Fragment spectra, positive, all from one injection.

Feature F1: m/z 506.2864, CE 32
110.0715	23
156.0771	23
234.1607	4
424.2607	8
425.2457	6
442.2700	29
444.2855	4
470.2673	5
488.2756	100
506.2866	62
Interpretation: Likely formula C26H39N3O7 ([M+H]+, ion C26H40N3O7+). Confidence 0.80. Observed at 445 s.
Peak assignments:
506.2866 precursor
488.2756 C26H38N3O6+
444.2855 C25H38N3O4+
442.2700 C25H36N3O4+
424.2607 C25H34N3O3+
156.0771 C6H10N3O2+
110.0715 C5H8N3+

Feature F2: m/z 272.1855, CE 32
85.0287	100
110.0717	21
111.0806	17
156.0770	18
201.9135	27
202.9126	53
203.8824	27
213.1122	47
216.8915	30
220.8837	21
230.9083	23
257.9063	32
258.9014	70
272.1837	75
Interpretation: Mass differences fit C3H9N to 213.1122. Low-mass fragments fit 111.0806 C7H11O+, 110.0717 C5H8N3+, 85.0287 C4H5O2+. The spectrum may be mixed. Observed at 445 s.

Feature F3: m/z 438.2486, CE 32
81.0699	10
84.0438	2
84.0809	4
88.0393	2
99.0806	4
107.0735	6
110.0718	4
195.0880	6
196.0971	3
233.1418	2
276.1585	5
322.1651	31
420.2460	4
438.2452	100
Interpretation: Low-mass fragments fit 110.0718 C5H8N3+, 99.0806 C6H11O+, 88.0393 C3H6NO2+, 84.0809 C5H10N+, 81.0699 C6H9+. The spectrum may be mixed. Observed at 445 s.

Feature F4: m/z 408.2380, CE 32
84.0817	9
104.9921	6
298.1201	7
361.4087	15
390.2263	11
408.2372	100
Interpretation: Best ion formula, uncertain: C22H34NO6+. Observed at 446 s.

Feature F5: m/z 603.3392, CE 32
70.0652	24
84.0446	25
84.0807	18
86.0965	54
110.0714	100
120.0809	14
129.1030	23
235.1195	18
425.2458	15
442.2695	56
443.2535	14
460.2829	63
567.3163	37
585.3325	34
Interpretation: Low-mass fragments fit 120.0809 C8H10N+, 110.0714 C5H8N3+, 86.0965 C5H12N+, 84.0807 C5H10N+, 84.0446 C4H6NO+, 70.0652 C4H8N+. Candidate ion formulas, none certain: C31H47N4O8+ 0.33. The spectrum may be mixed. Observed at 446 s.

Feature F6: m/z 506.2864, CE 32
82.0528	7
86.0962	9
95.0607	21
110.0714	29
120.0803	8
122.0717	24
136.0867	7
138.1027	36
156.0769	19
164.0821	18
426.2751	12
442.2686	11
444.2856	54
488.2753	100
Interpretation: Likely formula C26H39N3O7 ([M+H]+, ion C26H40N3O7+). Confidence 0.77. Observed at 448 s.
Peak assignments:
488.2753 C26H38N3O6+
444.2856 C25H38N3O4+
442.2686 C22H38N2O7+•
426.2751 C25H36N3O3+
164.0821 C8H10N3O+
156.0769 C6H10N3O2+
138.1027 C7H12N3+
136.0867 C7H10N3+
122.0717 C6H8N3+
120.0803 C8H10N+
110.0714 C5H8N3+
95.0607 C5H7N2+
86.0962 C5H12N+

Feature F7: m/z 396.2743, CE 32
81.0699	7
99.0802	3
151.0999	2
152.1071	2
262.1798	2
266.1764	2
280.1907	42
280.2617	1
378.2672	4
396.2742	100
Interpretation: Best ion formula, uncertain: C22H38NO5+. Confidence 0.66. Observed at 448 s.
Peak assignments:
396.2742 precursor
280.1907 C16H26NO3+
262.1798 C16H24NO2+
152.1071 C9H14NO+
99.0802 C6H11O+
81.0699 C6H9+

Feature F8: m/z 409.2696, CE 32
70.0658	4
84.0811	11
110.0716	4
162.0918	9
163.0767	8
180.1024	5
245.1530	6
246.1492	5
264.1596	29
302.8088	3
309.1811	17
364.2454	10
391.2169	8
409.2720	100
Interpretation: Best ion formula, uncertain: C22H37N2O5+. Confidence 0.51. Observed at 449 s.
Peak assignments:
409.2720 precursor
309.1811 C16H25N2O4+
264.1596 C15H22NO3+
246.1492 C15H20NO2+
245.1530 C16H21O2+
180.1024 C10H14NO2+
162.0918 C10H12NO+
84.0811 C5H10N+
70.0658 C4H8N+

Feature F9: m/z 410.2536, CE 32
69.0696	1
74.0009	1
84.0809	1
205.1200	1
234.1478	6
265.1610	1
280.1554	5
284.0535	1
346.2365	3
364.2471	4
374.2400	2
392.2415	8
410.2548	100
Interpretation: The ion is C22H36NO6+. This scan alone may not settle the call. Observed at 449 s.

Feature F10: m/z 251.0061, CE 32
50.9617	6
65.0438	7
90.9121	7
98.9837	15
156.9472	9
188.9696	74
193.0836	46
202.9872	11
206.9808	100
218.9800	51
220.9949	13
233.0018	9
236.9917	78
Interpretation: Likely inorganic or metal-containing ion. Confidence 0.80. The spectrum may be mixed. Observed at 449 s.

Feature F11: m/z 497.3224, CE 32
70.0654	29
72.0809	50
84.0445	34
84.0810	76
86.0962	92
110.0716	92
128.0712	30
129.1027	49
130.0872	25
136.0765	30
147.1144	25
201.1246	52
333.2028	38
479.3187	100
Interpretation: Best ion formula, uncertain: C26H45N2O7+. This scan alone may not settle the call. Confidence 0.81. The spectrum may be mixed. Observed at 449 s.
Peak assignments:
333.2028 C15H29N2O6+
136.0765 C8H10NO+
130.0872 C6H12NO2+
129.1027 C6H13N2O+
128.0712 C6H10NO2+
86.0962 C5H12N+
84.0810 C5H10N+
84.0445 C4H6NO+
72.0809 C4H10N+
70.0654 C4H8N+

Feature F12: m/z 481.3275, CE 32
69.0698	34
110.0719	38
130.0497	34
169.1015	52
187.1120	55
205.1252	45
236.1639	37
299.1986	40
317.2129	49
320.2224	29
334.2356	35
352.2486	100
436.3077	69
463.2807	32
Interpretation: The ion is C26H45N2O6+. This scan alone may not settle the call. Confidence 0.95. The spectrum may be mixed. Observed at 449 s.
Peak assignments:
436.3077 C25H42NO5+
352.2486 C20H34NO4+
320.2224 C19H30NO3+
236.1639 C14H22NO2+
187.1120 C13H15O+
169.1015 C13H13+
130.0497 C5H8NO3+
69.0698 C5H9+

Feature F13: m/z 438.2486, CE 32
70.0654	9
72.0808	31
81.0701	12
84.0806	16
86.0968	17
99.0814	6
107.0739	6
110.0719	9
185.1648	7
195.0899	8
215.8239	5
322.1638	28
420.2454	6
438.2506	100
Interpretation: The ion is C23H36NO7+. This scan alone may not settle the call. Confidence 0.96. The spectrum may be mixed. Observed at 450 s.
Peak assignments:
438.2506 precursor
195.0899 C10H13NO3+•
107.0739 C7H9N+•
99.0814 C6H11O+
86.0968 C5H12N+
84.0806 C5H10N+
81.0701 C6H9+
72.0808 C4H10N+
70.0654 C4H8N+

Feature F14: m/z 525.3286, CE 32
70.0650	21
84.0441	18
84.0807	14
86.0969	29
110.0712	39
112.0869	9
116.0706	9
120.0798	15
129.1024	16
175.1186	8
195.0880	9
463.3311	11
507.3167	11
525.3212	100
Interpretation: Candidate ion formulas, none certain: C26H45N4O7+ 0.53. If right, neutral C26H44N4O7, [M+H]+. If C26H45N4O7+: main product ions: 507.3167 C26H43N4O6+, 195.0880 C8H11N4O2+, 175.1186 C6H15N4O2+, 129.1024 C6H13N2O+, 116.0706 C5H10NO2+, 112.0869 C5H10N3+, 110.0712 C5H8N3+, 86.0969 C5H12N+, 84.0807 C5H10N+, 84.0441 C4H6NO+, 70.0650 C4H8N+. The spectrum may be mixed. Observed at 451 s.

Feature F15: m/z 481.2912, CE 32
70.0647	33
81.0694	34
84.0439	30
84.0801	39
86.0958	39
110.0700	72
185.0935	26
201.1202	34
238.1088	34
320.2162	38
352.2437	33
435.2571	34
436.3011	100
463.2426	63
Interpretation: Best ion formula, uncertain: C25H41N2O7+. This scan alone may not settle the call. The spectrum may be mixed. Observed at 451 s.

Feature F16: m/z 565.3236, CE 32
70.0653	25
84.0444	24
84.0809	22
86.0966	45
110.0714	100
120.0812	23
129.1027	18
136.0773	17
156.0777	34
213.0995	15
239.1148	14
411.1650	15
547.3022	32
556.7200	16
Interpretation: Low-mass fragments fit 129.1027 C6H13N2O+, 120.0812 C8H10N+, 110.0714 C5H8N3+, 86.0966 C5H12N+, 84.0809 C5H10N+, 84.0444 C4H6NO+, 70.0653 C4H8N+. The spectrum may be mixed. Observed at 451 s.

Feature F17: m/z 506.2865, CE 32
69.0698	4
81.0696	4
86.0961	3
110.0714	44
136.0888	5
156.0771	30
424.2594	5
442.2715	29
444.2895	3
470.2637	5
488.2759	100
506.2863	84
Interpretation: Likely formula C26H39N3O7 ([M+H]+, ion C26H40N3O7+). Confidence 0.80. Observed at 453 s.
Peak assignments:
506.2863 precursor
488.2759 C26H38N3O6+
470.2637 C26H36N3O5+
442.2715 C25H36N3O4+
424.2594 C25H34N3O3+
156.0771 C6H10N3O2+
110.0714 C5H8N3+
81.0696 C6H9+

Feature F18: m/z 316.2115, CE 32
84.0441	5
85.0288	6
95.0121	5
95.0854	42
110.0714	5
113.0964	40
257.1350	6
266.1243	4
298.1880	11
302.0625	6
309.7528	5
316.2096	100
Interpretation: Candidate ion formulas, none certain: C16H30NO5+ 0.66. If C16H30NO5+: fragments: 113.0964 C7H13O+, 95.0854 C7H11+, 95.0121 C5H3O2+, 85.0288 C4H5O2+, 84.0441 C4H6NO+. Observed at 454 s.

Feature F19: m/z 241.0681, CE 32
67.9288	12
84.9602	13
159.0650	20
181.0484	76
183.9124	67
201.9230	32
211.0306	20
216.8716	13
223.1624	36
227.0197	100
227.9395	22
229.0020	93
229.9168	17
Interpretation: The ion is C9H14NaO6+. Some main peaks are unassigned, so the spectrum may be mixed. Observed at 454 s.

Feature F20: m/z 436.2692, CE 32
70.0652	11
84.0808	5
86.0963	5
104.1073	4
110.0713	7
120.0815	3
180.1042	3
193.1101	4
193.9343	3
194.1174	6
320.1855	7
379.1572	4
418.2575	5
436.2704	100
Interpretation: Low-mass fragments fit 110.0713 C5H8N3+, 104.1073 C5H14NO+, 86.0963 C5H12N+, 84.0808 C5H10N+, 70.0652 C4H8N+. Observed at 454 s.

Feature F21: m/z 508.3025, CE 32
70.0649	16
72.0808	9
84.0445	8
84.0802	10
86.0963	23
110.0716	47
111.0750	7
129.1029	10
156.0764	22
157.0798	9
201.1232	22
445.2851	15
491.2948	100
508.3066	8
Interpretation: Likely formula C26H41N3O7 ([M+H]+, ion C26H42N3O7+). This scan alone may not settle the call. Confidence 0.75. Observed at 455 s.
Peak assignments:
508.3066 precursor
201.1232 C9H17N2O3+
156.0764 C6H10N3O2+
129.1029 C6H13N2O+
110.0716 C5H8N3+
86.0963 C5H12N+
84.0802 C5H10N+
84.0445 C4H6NO+
72.0808 C4H10N+
70.0649 C4H8N+

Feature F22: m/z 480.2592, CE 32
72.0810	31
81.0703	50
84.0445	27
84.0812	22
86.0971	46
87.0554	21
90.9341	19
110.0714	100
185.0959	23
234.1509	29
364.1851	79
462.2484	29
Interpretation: Low-mass fragments fit 110.0714 C5H8N3+, 87.0554 C3H7N2O+, 84.0812 C5H10N+, 84.0445 C4H6NO+, 81.0703 C6H9+, 72.0810 C4H10N+. The spectrum may be mixed. Observed at 456 s.

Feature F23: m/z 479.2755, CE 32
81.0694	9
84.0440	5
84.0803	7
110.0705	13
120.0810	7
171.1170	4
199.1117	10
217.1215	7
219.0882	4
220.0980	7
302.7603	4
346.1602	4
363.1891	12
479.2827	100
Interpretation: Low-mass fragments fit 171.1170 C13H15+, 120.0810 C8H10N+, 84.0803 C5H10N+, 84.0440 C4H6NO+, 81.0694 C6H9+. Observed at 456 s.

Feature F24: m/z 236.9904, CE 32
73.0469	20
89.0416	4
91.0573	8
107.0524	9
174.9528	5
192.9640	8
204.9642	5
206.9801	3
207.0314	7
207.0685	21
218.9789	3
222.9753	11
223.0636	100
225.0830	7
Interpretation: Likely siloxane background ion. Confidence 0.95. The spectrum may be mixed. Observed at 456 s.

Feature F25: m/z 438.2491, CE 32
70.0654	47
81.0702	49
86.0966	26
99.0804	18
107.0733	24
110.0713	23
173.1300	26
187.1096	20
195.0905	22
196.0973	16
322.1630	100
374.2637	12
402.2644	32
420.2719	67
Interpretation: Low-mass fragments fit 110.0713 C5H8N3+, 99.0804 C6H11O+, 86.0966 C5H12N+, 81.0702 C6H9+, 70.0654 C4H8N+. The spectrum may be mixed. Observed at 457 s.

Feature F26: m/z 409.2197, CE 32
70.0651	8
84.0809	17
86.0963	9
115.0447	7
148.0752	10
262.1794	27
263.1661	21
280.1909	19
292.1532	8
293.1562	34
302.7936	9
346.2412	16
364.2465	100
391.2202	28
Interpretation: Low-mass fragments fit 86.0963 C5H12N+, 84.0809 C5H10N+, 70.0651 C4H8N+. The spectrum may be mixed. Observed at 458 s.

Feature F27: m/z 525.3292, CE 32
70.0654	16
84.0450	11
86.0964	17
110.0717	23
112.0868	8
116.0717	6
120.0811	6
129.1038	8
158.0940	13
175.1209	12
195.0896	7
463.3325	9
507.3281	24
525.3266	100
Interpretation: Best ion formula, uncertain: C26H45N4O7+. Confidence 0.79. Observed at 460 s.
Peak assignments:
525.3266 precursor
195.0896 C10H13NO3+•
120.0811 C8H10N+
112.0868 C5H10N3+
110.0717 C5H8N3+
86.0964 C5H12N+
84.0450 C4H6NO+
70.0654 C4H8N+

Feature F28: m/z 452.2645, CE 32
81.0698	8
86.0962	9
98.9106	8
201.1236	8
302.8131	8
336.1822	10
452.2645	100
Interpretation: Best ion formula, uncertain: C24H38NO7+. This scan alone may not settle the call. Observed at 461 s.

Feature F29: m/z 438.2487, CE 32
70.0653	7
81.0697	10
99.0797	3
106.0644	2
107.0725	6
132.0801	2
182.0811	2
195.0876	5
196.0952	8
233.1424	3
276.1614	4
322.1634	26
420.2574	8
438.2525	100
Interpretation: Low-mass fragments fit 81.0697 C6H9+, 70.0653 C4H8N+. Observed at 461 s.

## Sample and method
Acquired on: Thermo Q Exactive HF-X Orbitrap
Preparation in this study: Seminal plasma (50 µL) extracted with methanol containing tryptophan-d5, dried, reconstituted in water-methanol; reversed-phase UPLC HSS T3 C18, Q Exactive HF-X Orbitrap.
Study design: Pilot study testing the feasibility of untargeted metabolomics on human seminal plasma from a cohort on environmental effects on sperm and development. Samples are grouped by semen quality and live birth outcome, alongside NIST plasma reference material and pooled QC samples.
This injection: run type: pooled QC; chromatography: Reversed phase; Acquity UPLC HSS T3 C18 (100 x 2.1mm, 1.8um); material: Seminal plasma
Data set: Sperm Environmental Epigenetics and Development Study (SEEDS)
